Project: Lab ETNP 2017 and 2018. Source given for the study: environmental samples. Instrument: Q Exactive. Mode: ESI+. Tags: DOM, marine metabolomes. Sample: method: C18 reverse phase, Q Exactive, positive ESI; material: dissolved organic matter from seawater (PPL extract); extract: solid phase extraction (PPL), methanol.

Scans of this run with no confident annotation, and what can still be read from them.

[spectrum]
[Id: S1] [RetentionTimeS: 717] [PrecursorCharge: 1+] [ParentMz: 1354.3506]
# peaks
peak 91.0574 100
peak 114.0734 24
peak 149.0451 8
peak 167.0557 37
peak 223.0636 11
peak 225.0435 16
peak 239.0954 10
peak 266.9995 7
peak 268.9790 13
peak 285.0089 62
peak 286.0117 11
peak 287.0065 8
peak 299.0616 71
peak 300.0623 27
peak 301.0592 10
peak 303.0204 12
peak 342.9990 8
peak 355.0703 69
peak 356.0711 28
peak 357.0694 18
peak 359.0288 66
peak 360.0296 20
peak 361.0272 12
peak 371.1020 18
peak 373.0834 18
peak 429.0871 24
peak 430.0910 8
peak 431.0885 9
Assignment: Reads as siloxane background ion. (p = 0.95)

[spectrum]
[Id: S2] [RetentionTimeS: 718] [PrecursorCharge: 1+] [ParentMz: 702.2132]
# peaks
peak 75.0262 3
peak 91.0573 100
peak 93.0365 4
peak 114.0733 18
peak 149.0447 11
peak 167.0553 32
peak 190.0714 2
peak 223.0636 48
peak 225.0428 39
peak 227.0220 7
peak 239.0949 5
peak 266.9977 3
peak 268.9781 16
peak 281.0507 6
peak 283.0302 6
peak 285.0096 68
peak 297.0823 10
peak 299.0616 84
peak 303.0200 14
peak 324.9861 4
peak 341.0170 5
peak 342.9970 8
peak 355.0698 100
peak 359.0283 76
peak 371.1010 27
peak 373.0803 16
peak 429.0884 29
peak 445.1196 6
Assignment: Reads as siloxane background ion. (p = 0.95)

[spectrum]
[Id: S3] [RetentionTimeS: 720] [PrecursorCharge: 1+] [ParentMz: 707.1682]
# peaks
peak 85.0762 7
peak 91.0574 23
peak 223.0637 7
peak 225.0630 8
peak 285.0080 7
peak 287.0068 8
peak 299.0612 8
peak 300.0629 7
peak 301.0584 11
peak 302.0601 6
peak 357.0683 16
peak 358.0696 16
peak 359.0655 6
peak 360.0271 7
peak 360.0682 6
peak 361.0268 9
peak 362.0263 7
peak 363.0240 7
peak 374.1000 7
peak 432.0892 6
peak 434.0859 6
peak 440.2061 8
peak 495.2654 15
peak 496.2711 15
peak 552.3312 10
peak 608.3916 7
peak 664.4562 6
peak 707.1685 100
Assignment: Low-mass fragments fit 85.0762 C4H9N2+. Formula: undetermined. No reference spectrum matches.
